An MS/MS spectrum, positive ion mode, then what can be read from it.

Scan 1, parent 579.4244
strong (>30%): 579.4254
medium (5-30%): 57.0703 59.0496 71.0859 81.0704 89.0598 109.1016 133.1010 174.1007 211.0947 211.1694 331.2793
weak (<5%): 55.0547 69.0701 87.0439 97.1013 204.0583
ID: Low-mass fragments fit 133.1010 C10H13+, 109.1016 C8H13+, 97.1013 C7H13+, 89.0598 C4H9O2+, 87.0439 C4H7O2+, 81.0704 C6H9+, 71.0859 C5H11+, 69.0701 C5H9+, 59.0496 C3H7O+, 57.0703 C4H9+, 55.0547 C4H7+. Often a marker: 89.0598 (polyethylene glycol unit); isomers are possible. No formula scored well. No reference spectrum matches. Retention 5.7 min.

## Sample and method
Source: Homo sapiens
Instrument: Q Exactive
Sample: time: day 2; method: C18 reverse phase, positive ESI, Q Exactive; material: oral cavity swab; extract: ethanol-water (9:1)
Keywords: SEED, untargeted metabolomics, fecal
Repository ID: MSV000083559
